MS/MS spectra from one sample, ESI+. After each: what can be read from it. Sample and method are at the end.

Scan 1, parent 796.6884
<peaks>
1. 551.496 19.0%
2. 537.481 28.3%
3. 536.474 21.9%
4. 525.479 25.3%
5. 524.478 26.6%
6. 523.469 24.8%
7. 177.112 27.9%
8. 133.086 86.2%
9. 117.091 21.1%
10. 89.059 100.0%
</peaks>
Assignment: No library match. No confident formula. Small ions: 89.059 C4H9O2+. Retention time: 707 s.

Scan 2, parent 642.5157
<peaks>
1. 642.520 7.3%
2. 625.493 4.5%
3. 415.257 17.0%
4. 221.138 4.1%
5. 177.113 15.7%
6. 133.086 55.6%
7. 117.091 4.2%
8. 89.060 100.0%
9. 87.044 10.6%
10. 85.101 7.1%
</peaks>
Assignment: Tentatively CCCCCCCCCCCCCCCOCCOCCOCCOCCOCCOCCOCCOCCOCCO or a related isomer (C33H68O10, [M+NH4]+). Class: Organooxygen compounds. (p = 0.50). Retention time: 706 s.
Assigned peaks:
- 642.520 = C33H72NO10+ precursor
- 221.138 = C10H21O5+
- 177.113 = C8H17O4+
- 133.086 = C6H13O3+
- 117.091 = C6H13O2+
- 89.060 = C4H9O2+
- 87.044 = C4H7O2+
- 85.101 = C6H13+
Structure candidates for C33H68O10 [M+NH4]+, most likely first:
- CCCCCCCCCCCCCCCOCCOCCOCCOCCOCCOCCOCCOCCOCCO: 50%
- none of these: 50%

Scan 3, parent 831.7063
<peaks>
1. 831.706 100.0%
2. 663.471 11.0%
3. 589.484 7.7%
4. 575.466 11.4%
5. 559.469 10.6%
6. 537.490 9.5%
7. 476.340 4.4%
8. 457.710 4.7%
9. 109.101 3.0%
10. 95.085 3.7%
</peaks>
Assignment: Best ion formula, uncertain: C50H96NaO7+. Retention time: 706 s.
Assigned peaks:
- 831.706 = C50H96NaO7+ precursor
- 575.466 = C34H64NaO5+
- 559.469 = C34H64NaO4+
- 537.490 = C34H65O4+
- 109.101 = C8H13+
- 95.085 = C7H11+

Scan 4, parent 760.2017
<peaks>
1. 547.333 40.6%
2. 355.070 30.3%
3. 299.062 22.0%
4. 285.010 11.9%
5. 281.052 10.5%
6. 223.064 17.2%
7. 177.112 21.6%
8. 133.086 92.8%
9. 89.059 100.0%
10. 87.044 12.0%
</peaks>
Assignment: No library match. No confident formula. Small ions: 89.059 C4H9O2+, 87.044 C4H7O2+. Retention time: 706 s.

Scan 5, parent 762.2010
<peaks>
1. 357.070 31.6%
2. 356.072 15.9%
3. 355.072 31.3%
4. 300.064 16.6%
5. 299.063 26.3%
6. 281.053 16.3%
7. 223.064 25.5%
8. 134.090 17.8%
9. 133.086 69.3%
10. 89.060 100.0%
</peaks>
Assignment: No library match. No confident formula. Small ions: 133.086 C6H13O3+, 89.060 C4H9O2+. Retention time: 707 s.

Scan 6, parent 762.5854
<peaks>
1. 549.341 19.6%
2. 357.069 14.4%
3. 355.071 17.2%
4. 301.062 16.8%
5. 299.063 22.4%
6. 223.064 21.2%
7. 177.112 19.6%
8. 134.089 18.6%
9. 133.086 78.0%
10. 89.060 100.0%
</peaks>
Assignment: Best ion formula, uncertain: C38H82NO13+. What was isolated is the M+2 isotope of that ion. (p = 0.62). Retention time: 706 s.

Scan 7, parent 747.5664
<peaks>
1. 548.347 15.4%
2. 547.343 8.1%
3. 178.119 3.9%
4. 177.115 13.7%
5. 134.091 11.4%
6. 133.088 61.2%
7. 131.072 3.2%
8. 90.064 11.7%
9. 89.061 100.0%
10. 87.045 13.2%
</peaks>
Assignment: Best ion formula, uncertain: C37H80NO13+. What was isolated is the M+1 isotope of that ion. Retention time: 709 s.

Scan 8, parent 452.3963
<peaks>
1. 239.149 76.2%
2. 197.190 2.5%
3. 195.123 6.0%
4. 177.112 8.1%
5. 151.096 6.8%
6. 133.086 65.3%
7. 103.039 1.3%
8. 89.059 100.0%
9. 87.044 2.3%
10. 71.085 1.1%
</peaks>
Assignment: Likely CCCCCCCCCCCCCCOCCOCCOCCOCCOCCO or a close isomer (C24H50O6, [M+NH4]+). Class: Organooxygen compounds. (p = 0.75). Retention time: 708 s.
Assigned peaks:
- 239.149 = C10H23O6+
- 195.123 = C8H19O5+
- 151.096 = C6H15O4+
Structure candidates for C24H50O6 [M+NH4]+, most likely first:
- CCCCCCCCCCCCCCOCCOCCOCCOCCOCCO: 75%
- none of these: 25%

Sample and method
Organism or sample type: Burkholderia
Instrument: Orbitrap ID-X
Sample: extract: butanol; medium: M20; method: Orbitrap ID-X LC-MS/MS
Study: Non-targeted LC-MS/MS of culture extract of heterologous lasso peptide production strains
